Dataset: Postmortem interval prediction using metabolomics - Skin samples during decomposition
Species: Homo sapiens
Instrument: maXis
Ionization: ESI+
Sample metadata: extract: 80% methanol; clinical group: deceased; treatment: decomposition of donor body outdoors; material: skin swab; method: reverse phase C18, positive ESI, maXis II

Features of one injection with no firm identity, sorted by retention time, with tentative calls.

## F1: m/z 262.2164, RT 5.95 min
Vs 50-100%: [105.071 [C8H9+], 262.215 [C17H28NO+ precursor]]
S 15-50%: [122.096 [C8H12N+], 221.150]
M 4-15%: [123.096, 151.111 [C10H15O+], 155.130, 156.092, 164.130, 207.199, 218.196, 243.171, 244.214, 258.243, 260.172]
W 0-4%: [105.048, 138.891, 147.107]
Result: Tentative composition C17H28NO+. A better scan would help confirm this.
Chance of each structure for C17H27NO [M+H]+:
- 0.13 N-(2-phenylethyl)nonanamide, CCCCCCCCC(=O)NCCc1ccccc1 (in silico)
- 0.87 other

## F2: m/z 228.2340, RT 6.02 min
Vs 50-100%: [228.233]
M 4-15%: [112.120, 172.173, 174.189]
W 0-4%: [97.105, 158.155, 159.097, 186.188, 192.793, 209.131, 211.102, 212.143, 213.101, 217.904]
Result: Losses from the precursor: C4H8 to 172.173. Fragments with one fitting formula: 158.155 C9H20NO+. No formula scored well. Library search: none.

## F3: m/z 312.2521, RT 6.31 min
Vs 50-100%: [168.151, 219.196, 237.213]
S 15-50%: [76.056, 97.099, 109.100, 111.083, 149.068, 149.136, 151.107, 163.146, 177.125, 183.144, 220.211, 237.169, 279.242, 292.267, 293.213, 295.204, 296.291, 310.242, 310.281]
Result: Tentative composition C18H34NO3+. Another ion of the same compound would help confirm this. Some main peaks are unassigned, so the spectrum may be mixed.

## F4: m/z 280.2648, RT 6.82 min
Vs 50-100%: [263.240 [C18H31O+ (NH3 lost)], 280.263 [C18H34NO+ precursor]]
S 15-50%: [95.086 [C7H11+], 245.229 [C18H29+ (H2O + NH3 lost)]]
M 4-15%: [97.102 [C7H13+], 109.100 [C8H13+], 111.083, 111.118 [C8H15+], 135.119, 137.134, 147.116 [C11H15+], 149.134 [C11H17+], 156.135, 163.151, 165.128 [C11H17O+], 165.164 [C12H21+], 170.139, 179.144 [C12H19O+], 179.180 [C13H23+], 189.169, 246.229, 264.232 [C17H30NO+ (CH4 lost)]]
Result: Tentatively the lipid FA 18:2 amide (C18H33NO, [M+H]+).

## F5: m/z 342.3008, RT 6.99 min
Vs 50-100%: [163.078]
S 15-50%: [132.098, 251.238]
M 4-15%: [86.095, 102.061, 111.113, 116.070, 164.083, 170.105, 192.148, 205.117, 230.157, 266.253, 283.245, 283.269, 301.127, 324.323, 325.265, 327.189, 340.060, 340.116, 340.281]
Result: Ion formula C20H40NO3+; adduct and structure open. A better scan would help confirm this. Some main peaks are unassigned, so the spectrum may be mixed.

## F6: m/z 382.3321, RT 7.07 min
Vs 50-100%: [100.076 [C5H10NO+], 382.332 [C23H44NO3+ precursor]]
M 4-15%: [101.066, 118.086 [C5H12NO2+]]
W 0-4%: [105.070, 264.268, 380.251]
Result: Tentatively the lipid FA 18:1 amide of valine (C23H43NO3, [M+H]+).

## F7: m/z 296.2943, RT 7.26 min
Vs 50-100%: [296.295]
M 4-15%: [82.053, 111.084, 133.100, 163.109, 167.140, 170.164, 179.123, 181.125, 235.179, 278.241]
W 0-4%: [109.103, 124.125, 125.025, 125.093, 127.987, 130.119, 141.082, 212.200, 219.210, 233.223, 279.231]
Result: No formula scored well. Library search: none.

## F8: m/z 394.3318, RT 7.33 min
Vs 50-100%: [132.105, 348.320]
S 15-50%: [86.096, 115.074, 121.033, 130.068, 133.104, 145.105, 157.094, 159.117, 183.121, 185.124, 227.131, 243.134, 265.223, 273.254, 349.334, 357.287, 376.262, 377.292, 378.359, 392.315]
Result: Fragments with one fitting formula: 86.096 C5H12N+. Possible markers: 86.096 (leucine or isoleucine immonium). No formula scored well. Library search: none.

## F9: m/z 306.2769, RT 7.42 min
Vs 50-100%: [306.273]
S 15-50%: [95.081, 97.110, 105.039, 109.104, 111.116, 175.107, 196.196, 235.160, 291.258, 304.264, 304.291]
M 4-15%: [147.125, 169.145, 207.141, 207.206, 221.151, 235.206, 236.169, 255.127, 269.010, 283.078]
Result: Fragments with one fitting formula: 111.116 C8H15+. No formula scored well. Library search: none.

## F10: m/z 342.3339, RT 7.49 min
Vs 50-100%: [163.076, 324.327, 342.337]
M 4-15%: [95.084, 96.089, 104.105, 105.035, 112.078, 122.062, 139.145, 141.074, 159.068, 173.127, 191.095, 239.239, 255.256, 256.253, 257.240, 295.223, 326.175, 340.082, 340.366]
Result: Losses from the precursor: H2O to 324.327. Candidate ion formulas, none certain: C21H44NO2+ (score 0.90, explains 50%). If right, neutral C21H43NO2, [M+H]+. Assuming C21H44NO2+: fragments: 324.327 C21H42NO+, 239.239 C16H31O+, 104.105 C5H14NO+, 95.084 C7H11+. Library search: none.

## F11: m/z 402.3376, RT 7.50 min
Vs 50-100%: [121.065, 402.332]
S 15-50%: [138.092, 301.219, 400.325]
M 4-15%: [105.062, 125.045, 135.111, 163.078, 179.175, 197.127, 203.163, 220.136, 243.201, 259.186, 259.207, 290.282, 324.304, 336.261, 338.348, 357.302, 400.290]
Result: Candidate ion formulas, none certain: C26H44NO2+ (score 0.59, explains 45%); C23H48NO2S+ (score 0.32, explains 62%). If right, neutral C26H43NO2, [M+H]+. Assuming C26H44NO2+: peaks explained: 301.219 C20H29O2+, 290.282 C20H36N+, 259.207 C18H27O+, 138.092 C8H12NO+, 121.065 C8H9O+. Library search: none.

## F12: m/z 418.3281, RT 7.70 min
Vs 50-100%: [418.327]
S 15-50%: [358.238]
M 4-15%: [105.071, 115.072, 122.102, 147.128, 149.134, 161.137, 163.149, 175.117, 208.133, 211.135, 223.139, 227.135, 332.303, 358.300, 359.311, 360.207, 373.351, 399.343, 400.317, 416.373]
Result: Tentative composition C24H45NNaO3+. Another ion of the same compound would help confirm this.

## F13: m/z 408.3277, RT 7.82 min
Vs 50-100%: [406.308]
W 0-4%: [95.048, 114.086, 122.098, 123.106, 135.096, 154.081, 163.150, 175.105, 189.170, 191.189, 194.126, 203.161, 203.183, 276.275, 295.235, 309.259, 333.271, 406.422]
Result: Candidate ion formulas, none certain: C28H42NO+ (score 0.20, explains 38%). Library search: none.

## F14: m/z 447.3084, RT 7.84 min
Vs 50-100%: [303.231 [C20H31O2+]]
S 15-50%: [304.235, 445.319]
M 4-15%: [165.087, 167.062, 180.064, 275.204 [C18H27O2+], 317.289, 403.374, 413.323, 445.220, 445.244]
W 0-4%: [97.082, 147.119, 167.043, 195.081, 264.197, 293.140, 321.194, 331.306, 384.318, 414.326]
Result: Tentative composition C27H43O5+.

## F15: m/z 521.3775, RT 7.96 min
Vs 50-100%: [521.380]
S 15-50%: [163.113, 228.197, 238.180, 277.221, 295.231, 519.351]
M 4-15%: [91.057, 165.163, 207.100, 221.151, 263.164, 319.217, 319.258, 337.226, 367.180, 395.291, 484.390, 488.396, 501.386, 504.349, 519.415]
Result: Tentative composition C29H54NaO6+. Another ion of the same compound would help confirm this.

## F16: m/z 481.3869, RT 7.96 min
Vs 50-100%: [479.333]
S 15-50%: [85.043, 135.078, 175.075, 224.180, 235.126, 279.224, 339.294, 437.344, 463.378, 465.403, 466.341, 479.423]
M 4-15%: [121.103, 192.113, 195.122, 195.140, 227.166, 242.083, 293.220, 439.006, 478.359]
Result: Losses from the precursor: H2O to 463.378. Fragments with one fitting formula: 121.103 C9H13+. No formula scored well. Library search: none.

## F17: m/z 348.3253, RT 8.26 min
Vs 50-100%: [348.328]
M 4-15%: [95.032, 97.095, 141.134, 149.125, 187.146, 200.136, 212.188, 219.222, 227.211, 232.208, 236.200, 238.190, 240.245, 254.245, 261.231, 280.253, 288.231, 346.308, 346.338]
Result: Tentative composition C21H43NNaO+. Another ion of the same compound would help confirm this.

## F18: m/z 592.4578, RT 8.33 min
Vs 50-100%: [592.458 [C33H63NNaO6+ precursor]]
S 15-50%: [589.430, 590.464]
M 4-15%: [126.102, 171.127, 172.120, 210.188, 221.075, 237.158, 238.168 [C10H24NO5+], 254.154, 263.178, 264.265 [C16H35NNa+], 277.224, 293.220, 302.193, 311.214, 314.197, 317.174, 337.076, 589.380, 589.539]
Result: Tentative composition C33H63NNaO6+. Another ion of the same compound would help confirm this.

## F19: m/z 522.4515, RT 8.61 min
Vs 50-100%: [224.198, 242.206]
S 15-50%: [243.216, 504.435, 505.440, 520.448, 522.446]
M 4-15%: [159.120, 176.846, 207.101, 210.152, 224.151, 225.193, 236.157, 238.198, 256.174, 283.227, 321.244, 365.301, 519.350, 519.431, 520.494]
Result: Tentative composition C32H60NO4+. Some main peaks are unassigned, so the spectrum may be mixed.

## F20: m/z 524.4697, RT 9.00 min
Vs 50-100%: [224.202 [C14H26NO+], 506.454 [C32H60NO3+ (H2O lost)]]
S 15-50%: [242.212 [C14H28NO2+]]
M 4-15%: [81.063, 182.154 [C11H20NO+], 225.203, 238.154, 238.182 [C14H24NO2+], 239.188, 240.203, 242.138 [C12H20NO4+], 242.180, 243.223, 260.218, 268.262 [C17H34NO+], 271.229 [C16H31O3+], 327.217, 507.483, 521.452, 522.302, 522.404, 522.440]
Result: Tentatively the lipid Cer 32:2;O3 (C32H61NO4, [M+H]+).

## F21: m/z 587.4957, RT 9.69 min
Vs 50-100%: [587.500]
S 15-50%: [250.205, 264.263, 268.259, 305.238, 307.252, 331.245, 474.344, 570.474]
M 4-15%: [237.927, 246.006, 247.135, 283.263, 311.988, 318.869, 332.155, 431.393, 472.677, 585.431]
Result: Tentative composition C36H68NaO4+. Another ion of the same compound would help confirm this.
